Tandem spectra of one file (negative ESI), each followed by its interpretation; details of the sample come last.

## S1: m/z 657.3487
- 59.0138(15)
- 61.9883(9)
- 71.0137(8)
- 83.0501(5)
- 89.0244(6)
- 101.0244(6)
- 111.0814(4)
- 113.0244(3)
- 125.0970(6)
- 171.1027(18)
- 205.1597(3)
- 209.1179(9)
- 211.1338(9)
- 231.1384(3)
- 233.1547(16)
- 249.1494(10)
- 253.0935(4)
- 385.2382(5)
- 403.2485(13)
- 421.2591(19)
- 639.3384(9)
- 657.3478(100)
Tentative composition C33H53O13-. Class: Steroids and steroid derivatives. Collision energy 27.5.

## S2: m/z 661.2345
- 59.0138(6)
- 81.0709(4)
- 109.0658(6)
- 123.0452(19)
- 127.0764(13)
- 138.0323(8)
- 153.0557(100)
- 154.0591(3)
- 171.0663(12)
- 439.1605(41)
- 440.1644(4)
Ion C29H41O17-, likely [M+CH3COO]- of C27H38O15; structure open. Collision energy 27.5.

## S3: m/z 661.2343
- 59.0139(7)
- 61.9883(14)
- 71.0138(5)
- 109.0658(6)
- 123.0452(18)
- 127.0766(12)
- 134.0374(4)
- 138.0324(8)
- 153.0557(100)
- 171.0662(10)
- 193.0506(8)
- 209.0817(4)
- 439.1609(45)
Tentative composition C29H41O17-. Collision energy 27.5.

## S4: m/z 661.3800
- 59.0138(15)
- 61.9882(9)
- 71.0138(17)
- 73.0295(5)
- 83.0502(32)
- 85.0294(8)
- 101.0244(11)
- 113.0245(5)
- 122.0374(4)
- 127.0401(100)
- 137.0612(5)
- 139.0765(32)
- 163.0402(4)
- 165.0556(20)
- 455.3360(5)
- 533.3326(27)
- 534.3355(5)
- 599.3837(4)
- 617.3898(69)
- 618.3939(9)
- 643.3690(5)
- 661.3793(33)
Small ions: 127.0401 C6H7O3-, 101.0244 C4H5O3-, 83.0502 C5H7O-, 71.0138 C3H3O2-, 59.0138 C2H3O2-. No formula scored well. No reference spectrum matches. Collision energy 27.5.

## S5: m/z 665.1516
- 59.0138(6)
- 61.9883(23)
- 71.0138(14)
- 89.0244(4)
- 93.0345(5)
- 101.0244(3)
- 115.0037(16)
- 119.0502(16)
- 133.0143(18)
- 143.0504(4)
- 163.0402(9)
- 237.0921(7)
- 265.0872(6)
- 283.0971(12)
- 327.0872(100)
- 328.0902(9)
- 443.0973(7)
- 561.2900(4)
Ion formula C33H29O15-; adduct and structure open. Collision energy 27.5.

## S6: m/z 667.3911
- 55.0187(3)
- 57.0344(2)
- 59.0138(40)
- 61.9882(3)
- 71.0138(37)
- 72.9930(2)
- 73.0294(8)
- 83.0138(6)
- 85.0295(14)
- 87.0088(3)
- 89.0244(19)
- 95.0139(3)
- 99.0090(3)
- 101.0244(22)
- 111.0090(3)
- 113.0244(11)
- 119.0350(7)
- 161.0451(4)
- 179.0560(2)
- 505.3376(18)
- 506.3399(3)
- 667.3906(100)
Tentative composition C32H59O14-. Collision energy 27.5.

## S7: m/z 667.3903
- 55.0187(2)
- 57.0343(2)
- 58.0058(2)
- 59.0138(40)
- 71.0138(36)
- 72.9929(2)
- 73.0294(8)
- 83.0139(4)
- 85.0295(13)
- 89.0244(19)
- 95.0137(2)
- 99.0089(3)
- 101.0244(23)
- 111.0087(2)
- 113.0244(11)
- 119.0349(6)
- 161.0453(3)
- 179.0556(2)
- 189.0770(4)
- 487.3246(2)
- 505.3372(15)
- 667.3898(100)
Tentative composition C32H59O14-. Collision energy 27.5.

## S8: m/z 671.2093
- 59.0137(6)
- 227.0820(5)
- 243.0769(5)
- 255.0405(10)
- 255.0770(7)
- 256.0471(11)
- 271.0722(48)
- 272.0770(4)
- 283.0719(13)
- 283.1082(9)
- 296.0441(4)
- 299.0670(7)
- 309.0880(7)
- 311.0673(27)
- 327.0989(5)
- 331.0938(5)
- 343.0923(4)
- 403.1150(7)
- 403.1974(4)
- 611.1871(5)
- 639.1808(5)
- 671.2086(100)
Small ions: 59.0137 C2H3O2-. No formula scored well. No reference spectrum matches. Collision energy 27.5.

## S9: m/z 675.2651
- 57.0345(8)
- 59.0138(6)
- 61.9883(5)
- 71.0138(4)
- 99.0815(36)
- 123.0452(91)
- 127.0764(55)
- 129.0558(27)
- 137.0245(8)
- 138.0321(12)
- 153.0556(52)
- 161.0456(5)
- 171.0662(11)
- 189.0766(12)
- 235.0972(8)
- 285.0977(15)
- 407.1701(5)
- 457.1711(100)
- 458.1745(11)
Ion C34H43O14-, likely [M-H]- of C34H44O14; structure open. Collision energy 27.5.

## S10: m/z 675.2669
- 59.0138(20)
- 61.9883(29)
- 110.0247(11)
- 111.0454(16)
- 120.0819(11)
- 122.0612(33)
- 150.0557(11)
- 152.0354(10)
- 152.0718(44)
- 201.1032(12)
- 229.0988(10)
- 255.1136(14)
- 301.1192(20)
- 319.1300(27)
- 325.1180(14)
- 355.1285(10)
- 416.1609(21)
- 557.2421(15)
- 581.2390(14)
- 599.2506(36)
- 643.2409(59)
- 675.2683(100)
Ion formula C35H39N4O10-; adduct and structure open. Class: Tetrapyrroles and derivatives. Collision energy 27.5.

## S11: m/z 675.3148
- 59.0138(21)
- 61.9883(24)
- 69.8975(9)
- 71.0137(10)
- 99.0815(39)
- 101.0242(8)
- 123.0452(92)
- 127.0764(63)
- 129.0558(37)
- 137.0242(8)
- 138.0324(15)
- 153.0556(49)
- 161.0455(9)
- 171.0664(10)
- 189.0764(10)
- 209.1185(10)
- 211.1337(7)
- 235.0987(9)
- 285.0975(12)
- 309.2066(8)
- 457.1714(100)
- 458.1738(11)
Small ions: 129.0558 C6H9O3-, 127.0764 C7H11O2-, 123.0452 C7H7O2-, 99.0815 C6H11O-, 59.0138 C2H3O2-. No formula scored well. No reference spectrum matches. Collision energy 27.5.

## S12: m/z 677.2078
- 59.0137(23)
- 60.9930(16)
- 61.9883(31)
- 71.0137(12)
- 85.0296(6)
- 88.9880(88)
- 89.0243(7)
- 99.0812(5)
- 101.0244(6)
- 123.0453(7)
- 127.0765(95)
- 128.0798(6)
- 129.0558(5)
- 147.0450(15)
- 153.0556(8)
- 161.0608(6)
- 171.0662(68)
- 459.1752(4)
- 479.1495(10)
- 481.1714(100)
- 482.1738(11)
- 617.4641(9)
Small ions: 127.0765 C7H11O2-, 123.0453 C7H7O2-, 89.0243 C3H5O3-, 71.0137 C3H3O2-, 59.0137 C2H3O2-. No formula scored well. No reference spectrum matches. Collision energy 27.5.

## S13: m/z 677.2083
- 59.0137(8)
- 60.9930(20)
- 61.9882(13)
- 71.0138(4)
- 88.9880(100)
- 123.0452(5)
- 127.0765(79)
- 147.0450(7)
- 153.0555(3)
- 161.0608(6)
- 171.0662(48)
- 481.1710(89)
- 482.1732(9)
Small ions: 127.0765 C7H11O2-, 59.0137 C2H3O2-. No formula scored well. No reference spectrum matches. Collision energy 27.5.

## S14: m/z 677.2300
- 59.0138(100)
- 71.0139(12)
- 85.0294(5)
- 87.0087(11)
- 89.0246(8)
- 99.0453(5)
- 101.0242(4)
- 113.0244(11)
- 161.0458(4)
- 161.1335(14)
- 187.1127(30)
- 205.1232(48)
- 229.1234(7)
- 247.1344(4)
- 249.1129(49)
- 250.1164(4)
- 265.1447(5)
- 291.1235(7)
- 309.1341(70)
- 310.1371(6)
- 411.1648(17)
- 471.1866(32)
Ion C29H41O18-, likely [M-H]- of C29H42O18; structure open. Collision energy 27.5.

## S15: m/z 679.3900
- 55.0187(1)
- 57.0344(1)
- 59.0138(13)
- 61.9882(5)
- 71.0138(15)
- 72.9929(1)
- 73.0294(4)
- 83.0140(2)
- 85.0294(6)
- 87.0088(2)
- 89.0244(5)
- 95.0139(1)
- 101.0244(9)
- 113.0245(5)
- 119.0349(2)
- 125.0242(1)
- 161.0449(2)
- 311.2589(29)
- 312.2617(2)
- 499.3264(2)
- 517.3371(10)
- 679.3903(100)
Small ions: 113.0245 C5H5O3-, 101.0244 C4H5O3-, 85.0294 C4H5O2-, 71.0138 C3H3O2-, 59.0138 C2H3O2-. No formula scored well. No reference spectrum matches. Collision energy 27.5.

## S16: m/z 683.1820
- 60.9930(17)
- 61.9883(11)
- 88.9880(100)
Tentative composition C30H35O18-. Collision energy 27.5.

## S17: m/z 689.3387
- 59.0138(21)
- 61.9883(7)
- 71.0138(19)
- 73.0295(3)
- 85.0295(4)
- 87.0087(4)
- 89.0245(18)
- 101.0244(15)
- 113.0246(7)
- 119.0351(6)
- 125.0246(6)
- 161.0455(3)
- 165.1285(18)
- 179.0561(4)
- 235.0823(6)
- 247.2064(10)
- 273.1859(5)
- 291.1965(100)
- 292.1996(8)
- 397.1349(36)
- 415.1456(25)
Ion formula C33H53O15-; adduct and structure open. Collision energy 27.5.

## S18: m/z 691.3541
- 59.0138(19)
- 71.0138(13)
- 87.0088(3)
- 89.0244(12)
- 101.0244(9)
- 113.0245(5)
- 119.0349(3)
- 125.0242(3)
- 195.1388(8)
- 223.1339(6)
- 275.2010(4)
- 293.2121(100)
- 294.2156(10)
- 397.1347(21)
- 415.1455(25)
Tentative composition C33H55O15-. Collision energy 27.5.

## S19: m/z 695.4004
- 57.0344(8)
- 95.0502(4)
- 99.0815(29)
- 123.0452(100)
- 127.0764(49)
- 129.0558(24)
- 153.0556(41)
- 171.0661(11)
Tentative composition C37H59O12-. Collision energy 27.5.

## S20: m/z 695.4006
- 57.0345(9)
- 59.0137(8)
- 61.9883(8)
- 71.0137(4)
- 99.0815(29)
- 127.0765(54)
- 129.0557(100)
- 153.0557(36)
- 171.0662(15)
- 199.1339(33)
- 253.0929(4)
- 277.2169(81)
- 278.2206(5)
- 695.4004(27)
Tentative composition C37H59O12-. Collision energy 27.5.

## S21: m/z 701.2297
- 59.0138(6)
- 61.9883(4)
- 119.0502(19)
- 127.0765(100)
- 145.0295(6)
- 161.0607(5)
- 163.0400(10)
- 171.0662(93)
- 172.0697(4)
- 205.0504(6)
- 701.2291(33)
Ion C31H41O18-, likely [M-H]- of C31H42O18; structure open. Collision energy 27.5.

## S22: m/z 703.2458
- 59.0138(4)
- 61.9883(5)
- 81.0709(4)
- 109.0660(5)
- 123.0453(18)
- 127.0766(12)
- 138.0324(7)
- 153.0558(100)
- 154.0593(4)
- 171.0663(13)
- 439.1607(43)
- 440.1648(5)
Tentative composition C31H43O18-. Collision energy 27.5.

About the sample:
Source given for the study: Bletilla striata
Instrument: Q Exactive
Data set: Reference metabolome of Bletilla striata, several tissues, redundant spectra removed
